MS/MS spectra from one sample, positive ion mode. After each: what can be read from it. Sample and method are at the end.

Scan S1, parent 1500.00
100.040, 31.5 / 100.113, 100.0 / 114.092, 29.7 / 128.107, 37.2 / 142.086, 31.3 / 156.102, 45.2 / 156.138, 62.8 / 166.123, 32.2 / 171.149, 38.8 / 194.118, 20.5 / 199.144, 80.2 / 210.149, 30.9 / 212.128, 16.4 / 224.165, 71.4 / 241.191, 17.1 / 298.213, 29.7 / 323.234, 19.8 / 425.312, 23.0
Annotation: Low-mass fragments fit 171.149 C9H19N2O+, 166.123 C10H16NO+, 156.138 C9H18NO+, 156.102 C8H14NO2+, 142.086 C7H12NO2+, 128.107 C7H14NO+, 114.092 C6H12NO+, 100.113 C6H14N+, 100.040 C4H6NO2+. RT = 648 s

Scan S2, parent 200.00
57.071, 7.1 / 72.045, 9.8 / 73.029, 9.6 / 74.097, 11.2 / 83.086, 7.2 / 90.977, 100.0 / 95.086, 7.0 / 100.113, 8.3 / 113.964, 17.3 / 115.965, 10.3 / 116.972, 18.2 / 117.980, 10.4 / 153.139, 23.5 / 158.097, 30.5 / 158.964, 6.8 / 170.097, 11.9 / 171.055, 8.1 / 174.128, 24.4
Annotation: No confident match or formula. RT = 648 s

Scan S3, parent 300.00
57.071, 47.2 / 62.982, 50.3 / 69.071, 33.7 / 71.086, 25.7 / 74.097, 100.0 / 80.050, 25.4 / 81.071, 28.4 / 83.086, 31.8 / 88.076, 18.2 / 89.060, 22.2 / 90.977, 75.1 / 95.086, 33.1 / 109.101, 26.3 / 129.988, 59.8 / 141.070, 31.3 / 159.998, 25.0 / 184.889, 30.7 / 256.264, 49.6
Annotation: Low-mass fragments fit 95.086 C7H11+, 89.060 C4H9O2+, 88.076 C4H10NO+, 83.086 C6H11+, 81.071 C6H9+, 80.050 C5H6N+, 74.097 C4H12N+, 71.086 C5H11+. Often a marker: 89.060 (polyethylene glycol unit); isomers are possible. RT = 648 s

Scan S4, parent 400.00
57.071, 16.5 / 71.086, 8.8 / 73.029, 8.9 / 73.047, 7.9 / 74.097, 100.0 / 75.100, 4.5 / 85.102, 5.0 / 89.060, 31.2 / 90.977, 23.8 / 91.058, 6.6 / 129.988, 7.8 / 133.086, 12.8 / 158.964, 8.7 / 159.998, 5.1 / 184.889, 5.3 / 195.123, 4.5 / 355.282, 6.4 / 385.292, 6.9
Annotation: Reads as siloxane background ion. This scan alone may not settle the call. RT = 648 s

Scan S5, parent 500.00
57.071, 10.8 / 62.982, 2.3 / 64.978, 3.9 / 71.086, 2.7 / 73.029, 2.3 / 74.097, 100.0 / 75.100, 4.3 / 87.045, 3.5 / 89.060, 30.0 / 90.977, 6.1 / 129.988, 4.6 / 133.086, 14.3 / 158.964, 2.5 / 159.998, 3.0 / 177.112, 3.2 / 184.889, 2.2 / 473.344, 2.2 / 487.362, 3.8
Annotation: Low-mass fragments fit 133.086 C6H13O3+, 89.060 C4H9O2+, 74.097 C4H12N+. Often a marker: 89.060 (polyethylene glycol unit); isomers are possible. RT = 649 s

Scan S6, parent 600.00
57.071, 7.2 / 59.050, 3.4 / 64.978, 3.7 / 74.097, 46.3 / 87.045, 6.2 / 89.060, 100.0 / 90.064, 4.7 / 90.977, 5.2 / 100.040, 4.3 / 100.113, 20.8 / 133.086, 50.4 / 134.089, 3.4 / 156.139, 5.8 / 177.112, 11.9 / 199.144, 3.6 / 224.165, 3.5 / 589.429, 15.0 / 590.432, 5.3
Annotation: Reads as siloxane background ion. This scan alone may not settle the call. RT = 649 s

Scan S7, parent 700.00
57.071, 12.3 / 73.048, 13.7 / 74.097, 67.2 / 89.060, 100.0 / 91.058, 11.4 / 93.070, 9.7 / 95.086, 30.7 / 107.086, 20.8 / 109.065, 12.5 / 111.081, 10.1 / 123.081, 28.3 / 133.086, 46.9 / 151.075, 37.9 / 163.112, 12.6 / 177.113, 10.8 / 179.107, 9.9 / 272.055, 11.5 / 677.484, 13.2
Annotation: Low-mass fragments fit 163.112 C11H15O+, 133.086 C6H13O3+, 123.081 C8H11O+, 111.081 C7H11O+, 109.065 C7H9O+, 107.086 C8H11+, 95.086 C7H11+, 93.070 C7H9+, 89.060 C4H9O2+, 74.097 C4H12N+. Often a marker: 133.086 (polyethylene glycol unit), 89.060 (polyethylene glycol unit); isomers are possible. RT = 649 s

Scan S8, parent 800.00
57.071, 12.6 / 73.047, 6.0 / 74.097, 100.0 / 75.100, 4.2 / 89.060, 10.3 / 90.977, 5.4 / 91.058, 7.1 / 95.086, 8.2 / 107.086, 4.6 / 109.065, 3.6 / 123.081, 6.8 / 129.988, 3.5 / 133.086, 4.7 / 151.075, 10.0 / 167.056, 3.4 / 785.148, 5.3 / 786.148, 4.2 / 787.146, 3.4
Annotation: Low-mass fragments fit 123.081 C8H11O+, 95.086 C7H11+, 89.060 C4H9O2+, 74.097 C4H12N+. RT = 649 s

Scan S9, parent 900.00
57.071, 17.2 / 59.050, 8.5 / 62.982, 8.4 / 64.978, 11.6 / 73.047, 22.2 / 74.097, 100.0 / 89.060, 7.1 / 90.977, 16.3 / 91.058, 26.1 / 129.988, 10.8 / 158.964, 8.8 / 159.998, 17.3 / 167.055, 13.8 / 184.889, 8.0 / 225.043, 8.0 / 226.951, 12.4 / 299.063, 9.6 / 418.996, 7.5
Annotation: Low-mass fragments fit 89.060 C4H9O2+, 74.097 C4H12N+. RT = 649 s

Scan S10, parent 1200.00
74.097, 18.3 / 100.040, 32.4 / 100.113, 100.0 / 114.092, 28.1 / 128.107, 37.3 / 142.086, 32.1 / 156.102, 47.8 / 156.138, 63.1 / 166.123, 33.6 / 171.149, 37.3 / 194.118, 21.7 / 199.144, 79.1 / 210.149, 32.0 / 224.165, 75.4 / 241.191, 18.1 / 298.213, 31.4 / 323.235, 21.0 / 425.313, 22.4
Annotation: Low-mass fragments fit 171.149 C9H19N2O+, 166.123 C10H16NO+, 156.138 C9H18NO+, 156.102 C8H14NO2+, 142.086 C7H12NO2+, 128.107 C7H14NO+, 114.092 C6H12NO+, 100.113 C6H14N+, 100.040 C4H6NO2+, 74.097 C4H12N+. RT = 650 s

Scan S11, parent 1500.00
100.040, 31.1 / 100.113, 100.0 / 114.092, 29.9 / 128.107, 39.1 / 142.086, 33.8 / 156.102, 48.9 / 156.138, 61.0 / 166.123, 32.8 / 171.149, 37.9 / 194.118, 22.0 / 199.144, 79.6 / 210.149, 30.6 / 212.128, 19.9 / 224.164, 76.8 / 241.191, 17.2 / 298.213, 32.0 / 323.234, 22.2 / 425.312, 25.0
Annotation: Low-mass fragments fit 171.149 C9H19N2O+, 166.123 C10H16NO+, 156.138 C9H18NO+, 156.102 C8H14NO2+, 142.086 C7H12NO2+, 128.107 C7H14NO+, 114.092 C6H12NO+, 100.113 C6H14N+, 100.040 C4H6NO2+. RT = 650 s

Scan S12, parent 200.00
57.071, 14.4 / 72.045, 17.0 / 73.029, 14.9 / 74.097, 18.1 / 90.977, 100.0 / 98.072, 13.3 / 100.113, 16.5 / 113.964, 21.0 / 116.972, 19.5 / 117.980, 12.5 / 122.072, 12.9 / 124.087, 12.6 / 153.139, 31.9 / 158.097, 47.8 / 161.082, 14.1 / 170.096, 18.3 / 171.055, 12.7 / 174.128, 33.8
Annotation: Low-mass fragments fit 73.029 C3H5O2+. RT = 650 s

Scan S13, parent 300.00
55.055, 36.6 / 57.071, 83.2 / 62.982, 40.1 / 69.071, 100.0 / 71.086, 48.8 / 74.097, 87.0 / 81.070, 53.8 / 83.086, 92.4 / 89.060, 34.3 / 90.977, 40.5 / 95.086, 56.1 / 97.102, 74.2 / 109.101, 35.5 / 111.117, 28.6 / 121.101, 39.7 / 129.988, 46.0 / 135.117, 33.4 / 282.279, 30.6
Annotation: Low-mass fragments fit 97.102 C7H13+, 95.086 C7H11+, 89.060 C4H9O2+, 83.086 C6H11+, 81.070 C6H9+, 74.097 C4H12N+, 71.086 C5H11+, 69.071 C5H9+. Often a marker: 89.060 (polyethylene glycol unit); isomers are possible. RT = 650 s

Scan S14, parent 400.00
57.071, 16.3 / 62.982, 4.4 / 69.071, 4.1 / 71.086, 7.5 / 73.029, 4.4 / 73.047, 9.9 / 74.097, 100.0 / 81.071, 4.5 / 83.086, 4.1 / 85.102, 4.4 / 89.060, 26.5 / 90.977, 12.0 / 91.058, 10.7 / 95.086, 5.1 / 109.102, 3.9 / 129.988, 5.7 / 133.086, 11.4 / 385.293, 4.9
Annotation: Reads as siloxane background ion. This scan alone may not settle the call. RT = 651 s

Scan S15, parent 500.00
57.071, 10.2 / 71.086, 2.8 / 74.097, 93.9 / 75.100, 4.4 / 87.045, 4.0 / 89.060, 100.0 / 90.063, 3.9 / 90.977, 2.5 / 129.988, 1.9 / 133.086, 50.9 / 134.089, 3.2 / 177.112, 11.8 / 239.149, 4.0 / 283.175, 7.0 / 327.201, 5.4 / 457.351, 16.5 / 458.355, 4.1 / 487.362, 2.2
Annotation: Low-mass fragments fit 133.086 C6H13O3+, 89.060 C4H9O2+, 74.097 C4H12N+. Often a marker: 133.086 (polyethylene glycol unit), 89.060 (polyethylene glycol unit); isomers are possible. RT = 651 s

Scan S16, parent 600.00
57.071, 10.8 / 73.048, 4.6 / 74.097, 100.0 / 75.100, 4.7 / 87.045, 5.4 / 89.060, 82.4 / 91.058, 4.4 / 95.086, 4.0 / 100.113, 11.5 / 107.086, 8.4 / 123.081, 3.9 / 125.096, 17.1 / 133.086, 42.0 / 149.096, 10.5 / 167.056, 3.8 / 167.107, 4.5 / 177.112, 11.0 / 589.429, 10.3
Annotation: Reads as siloxane background ion. This scan alone may not settle the call. RT = 651 s

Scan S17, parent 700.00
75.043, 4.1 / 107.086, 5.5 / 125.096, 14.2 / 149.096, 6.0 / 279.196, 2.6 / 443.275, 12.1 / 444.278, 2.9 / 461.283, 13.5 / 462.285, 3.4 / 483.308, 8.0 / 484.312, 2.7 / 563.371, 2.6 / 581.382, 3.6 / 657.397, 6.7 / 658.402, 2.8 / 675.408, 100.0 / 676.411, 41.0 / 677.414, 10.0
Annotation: Low-mass fragments fit 149.096 C10H13O+, 125.096 C8H13O+, 107.086 C8H11+. RT = 651 s

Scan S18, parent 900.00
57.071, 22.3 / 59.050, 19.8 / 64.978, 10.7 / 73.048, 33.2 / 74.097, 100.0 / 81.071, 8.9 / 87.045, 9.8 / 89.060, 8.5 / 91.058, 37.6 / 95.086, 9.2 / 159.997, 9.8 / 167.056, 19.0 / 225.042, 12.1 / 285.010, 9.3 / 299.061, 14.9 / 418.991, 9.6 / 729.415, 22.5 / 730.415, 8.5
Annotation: Low-mass fragments fit 95.086 C7H11+, 89.060 C4H9O2+, 87.045 C4H7O2+, 81.071 C6H9+, 74.097 C4H12N+. RT = 651 s

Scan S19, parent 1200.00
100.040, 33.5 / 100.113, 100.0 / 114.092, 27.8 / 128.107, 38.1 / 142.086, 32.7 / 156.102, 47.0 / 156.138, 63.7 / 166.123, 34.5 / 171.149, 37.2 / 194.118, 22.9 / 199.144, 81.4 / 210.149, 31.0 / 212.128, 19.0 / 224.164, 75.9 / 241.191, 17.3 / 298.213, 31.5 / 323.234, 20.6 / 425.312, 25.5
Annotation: Low-mass fragments fit 171.149 C9H19N2O+, 166.123 C10H16NO+, 156.138 C9H18NO+, 156.102 C8H14NO2+, 142.086 C7H12NO2+, 128.107 C7H14NO+, 114.092 C6H12NO+, 100.113 C6H14N+, 100.040 C4H6NO2+. RT = 652 s

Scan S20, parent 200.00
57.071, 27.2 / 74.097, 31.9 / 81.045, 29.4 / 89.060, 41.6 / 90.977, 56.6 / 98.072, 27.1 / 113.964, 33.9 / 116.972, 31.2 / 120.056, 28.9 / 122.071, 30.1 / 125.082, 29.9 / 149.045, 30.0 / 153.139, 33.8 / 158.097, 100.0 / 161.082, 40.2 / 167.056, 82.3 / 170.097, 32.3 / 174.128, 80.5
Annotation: No annotation. RT = 652 s

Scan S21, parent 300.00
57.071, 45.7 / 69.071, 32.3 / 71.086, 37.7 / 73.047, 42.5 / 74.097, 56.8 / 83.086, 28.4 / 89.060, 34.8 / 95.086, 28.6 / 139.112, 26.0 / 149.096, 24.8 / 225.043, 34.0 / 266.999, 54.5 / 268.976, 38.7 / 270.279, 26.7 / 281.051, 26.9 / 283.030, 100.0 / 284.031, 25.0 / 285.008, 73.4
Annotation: Low-mass fragments fit 95.086 C7H11+, 89.060 C4H9O2+, 83.086 C6H11+, 74.097 C4H12N+, 71.086 C5H11+. Often a marker: 89.060 (polyethylene glycol unit); isomers are possible. RT = 652 s

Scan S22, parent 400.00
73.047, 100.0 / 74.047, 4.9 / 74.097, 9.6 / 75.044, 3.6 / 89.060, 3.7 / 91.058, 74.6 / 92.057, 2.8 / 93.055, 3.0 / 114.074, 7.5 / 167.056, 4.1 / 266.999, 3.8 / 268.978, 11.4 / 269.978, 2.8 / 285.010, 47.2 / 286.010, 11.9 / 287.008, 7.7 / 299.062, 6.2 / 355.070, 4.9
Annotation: Reads as siloxane background ion. RT = 652 s

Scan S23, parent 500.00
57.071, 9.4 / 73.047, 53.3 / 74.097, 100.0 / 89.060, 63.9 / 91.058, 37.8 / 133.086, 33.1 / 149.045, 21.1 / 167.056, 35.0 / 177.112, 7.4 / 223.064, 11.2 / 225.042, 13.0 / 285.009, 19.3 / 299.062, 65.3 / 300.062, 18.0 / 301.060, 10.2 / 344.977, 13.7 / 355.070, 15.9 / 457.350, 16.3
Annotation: Low-mass fragments fit 149.045 C5H9O5+, 133.086 C6H13O3+, 89.060 C4H9O2+, 74.097 C4H12N+. Often a marker: 133.086 (polyethylene glycol unit), 89.060 (polyethylene glycol unit); isomers are possible. RT = 653 s

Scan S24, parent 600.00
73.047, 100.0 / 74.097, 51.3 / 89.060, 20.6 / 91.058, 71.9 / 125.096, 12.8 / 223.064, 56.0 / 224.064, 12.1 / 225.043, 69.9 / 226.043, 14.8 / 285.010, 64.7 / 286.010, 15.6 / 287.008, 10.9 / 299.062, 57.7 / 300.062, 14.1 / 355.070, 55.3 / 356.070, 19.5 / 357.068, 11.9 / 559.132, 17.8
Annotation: Reads as siloxane background ion. RT = 653 s

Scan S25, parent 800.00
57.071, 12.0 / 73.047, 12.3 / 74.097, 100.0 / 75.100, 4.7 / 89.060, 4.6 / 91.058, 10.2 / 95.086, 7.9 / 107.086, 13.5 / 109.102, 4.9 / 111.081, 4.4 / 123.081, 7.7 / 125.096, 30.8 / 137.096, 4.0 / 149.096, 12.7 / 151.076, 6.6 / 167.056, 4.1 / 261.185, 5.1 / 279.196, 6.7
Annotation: Low-mass fragments fit 149.096 C10H13O+, 125.096 C8H13O+, 123.081 C8H11O+, 107.086 C8H11+, 95.086 C7H11+, 74.097 C4H12N+. RT = 653 s

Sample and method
Acquired on: Q Exactive HF
Preparation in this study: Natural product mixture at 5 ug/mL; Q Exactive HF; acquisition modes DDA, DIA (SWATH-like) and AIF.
Run type: standard
Material: mixture of natural product standards
Method: data-independent acquisition (DIA/SWATH), Q Exactive HF
Dose: 5 ug/mL
Title: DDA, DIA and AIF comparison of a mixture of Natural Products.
